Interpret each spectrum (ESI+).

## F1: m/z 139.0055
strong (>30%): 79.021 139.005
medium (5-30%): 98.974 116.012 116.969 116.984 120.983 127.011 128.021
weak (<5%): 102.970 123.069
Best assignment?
C3H7O4S+; most likely C3H6O4S as [M+H]+. No structure assigned. This scan alone may not settle the call. Retention 1.1 min.
Fragment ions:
  m/z 139.005 C3H7O4S+ precursor
  m/z 98.974 H3O4S+ loss of C3H4

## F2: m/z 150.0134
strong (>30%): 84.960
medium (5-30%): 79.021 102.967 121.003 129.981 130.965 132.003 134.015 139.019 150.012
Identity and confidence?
Reads as inorganic or metal-containing ion. Retention 1.4 min.

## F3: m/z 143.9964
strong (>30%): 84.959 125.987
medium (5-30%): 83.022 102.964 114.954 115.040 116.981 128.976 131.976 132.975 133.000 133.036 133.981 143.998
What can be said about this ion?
Reads as inorganic or metal-containing ion. Retention 1.5 min.

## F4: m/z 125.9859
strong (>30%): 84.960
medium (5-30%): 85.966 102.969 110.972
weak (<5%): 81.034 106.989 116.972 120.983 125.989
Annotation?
Likely calcium adduct ion: CaC3H4NO2+. Retention 1.5 min.

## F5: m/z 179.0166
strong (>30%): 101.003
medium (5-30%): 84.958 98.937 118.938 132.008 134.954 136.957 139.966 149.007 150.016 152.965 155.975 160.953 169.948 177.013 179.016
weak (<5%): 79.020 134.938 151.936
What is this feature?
Tentative composition C4H12NaO2S2+. This scan alone may not settle the call. Retention 1.5 min.
Fragment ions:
  m/z 179.016 C4H12NaO2S2+ precursor
  m/z 134.954 CH4NaO2S2+ loss of C3H8
  m/z 101.003 C2H6NaOS+ loss of C2H6OS
  m/z 79.020 C2H7OS+ loss of C2H5NaOS

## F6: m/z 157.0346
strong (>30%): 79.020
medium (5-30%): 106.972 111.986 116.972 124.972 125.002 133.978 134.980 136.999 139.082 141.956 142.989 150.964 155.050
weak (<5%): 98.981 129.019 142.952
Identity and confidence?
Ion formula C4H13O2S2+; adduct and structure open. This scan alone may not settle the call. Retention 1.5 min.
Fragment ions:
  m/z 79.020 C2H7OS+ loss of C2H6OS

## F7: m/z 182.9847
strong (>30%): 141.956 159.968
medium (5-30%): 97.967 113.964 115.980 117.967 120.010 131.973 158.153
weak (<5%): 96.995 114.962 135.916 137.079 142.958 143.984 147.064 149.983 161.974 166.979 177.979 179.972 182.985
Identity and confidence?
Reads as inorganic or metal-containing ion. Retention 1.6 min.

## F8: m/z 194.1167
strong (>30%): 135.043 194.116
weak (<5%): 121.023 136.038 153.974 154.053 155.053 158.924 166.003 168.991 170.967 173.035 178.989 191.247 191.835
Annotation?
Tentative composition C11H16NO2+. Retention 1.6 min.
Fragment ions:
  m/z 194.116 C11H16NO2+ precursor
  m/z 136.038 C7H6NO2+ loss of C4H10
  m/z 135.043 C8H7O2+ loss of C3H9N

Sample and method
Instrument: maXis
This injection: run type: pooled QC
Title: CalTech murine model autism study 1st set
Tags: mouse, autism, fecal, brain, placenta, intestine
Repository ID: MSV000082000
